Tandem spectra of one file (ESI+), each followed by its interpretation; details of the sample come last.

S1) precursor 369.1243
91.0541 / 11 (C7H7+); 91.0666 / 5; 95.0492 / 16 (C6H7O+); 152.0623 / 17 (C12H8+•); 153.0698 / 12 (C12H9+); 233.0361 / 21 (C12H10O3P+ (loss of C9H12O)); 251.0458 / 12 (C12H12O4P+ (loss of C9H10)); 289.9134 / 4; 327.0777 / 100 (C18H16O4P+ (loss of C3H6)); 369.1252 / 11 (C21H22O4P+ precursor)
Assignment: Tentatively diphenyl (4-propan-2-ylphenyl) phosphate, CC(C)c1ccc(OP(=O)(Oc2ccccc2)Oc2ccccc2)cc1 or a related isomer (C21H21O4P, [M+H]+). Class: Organic phosphoric acids and derivatives. It comes off at 475 s.
Ranked candidates for C21H21O4P [M+H]+: 2-Isopropylphenyl diphenyl phosphate, CC(C)c1ccccc1OP(=O)(Oc1ccccc1)Oc1ccccc1 30%; diphenyl (4-propan-2-ylphenyl) phosphate, CC(C)c1ccc(OP(=O)(Oc2ccccc2)Oc2ccccc2)cc1 19%; diphenyl (3-propan-2-ylphenyl) phosphate, CC(C)c1cccc(OP(=O)(Oc2ccccc2)Oc2ccccc2)c1 3%; none of these 48%

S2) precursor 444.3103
55.0544 / 2; 67.0542 / 6 (C5H7+); 69.0699 / 2; 79.0543 / 2; 81.0698 / 9 (C6H9+); 86.0962 / 2; 91.0628 / 5; 91.0688 / 3; 93.0697 / 2; 95.0490 / 3; 95.0853 / 5 (C7H11+); 109.1013 / 2; 119.0491 / 16 (C8H7O+); 121.1009 / 2; 123.0439 / 24 (C7H7O2+); 136.0756 / 100 (C8H10NO+); 147.0444 / 10 (C9H7O2+); 165.0545 / 41 (C9H9O3+); 182.0811 / 72 (C9H12NO3+); 274.3353 / 1; 398.3048 / 3; 444.3047 / 2
Assignment: A weak lead: FA 18:2 amide of tyrosine, C27H41NO4, [M+H]+. It comes off at 481 s.

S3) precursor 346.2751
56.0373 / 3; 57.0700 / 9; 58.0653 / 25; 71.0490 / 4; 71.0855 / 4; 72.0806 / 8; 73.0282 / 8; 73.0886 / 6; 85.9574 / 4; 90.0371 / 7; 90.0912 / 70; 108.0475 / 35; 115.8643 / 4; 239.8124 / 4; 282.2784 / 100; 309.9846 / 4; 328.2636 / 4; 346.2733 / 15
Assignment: Fragments with one fitting formula: 90.0912 C4H12NO+, 73.0282 C3H5O2+, 72.0806 C4H10N+, 58.0653 C3H8N+, 57.0700 C4H9+. It comes off at 489 s.

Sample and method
Organism or sample type: Mus musculus
Instrument: Q Exactive
Sample: extract: 70% methanol; material: kidney; genotype: wild type
Title: BAAT knockout mouse metabolome
Keywords: Mouse, bile acid, BAAT
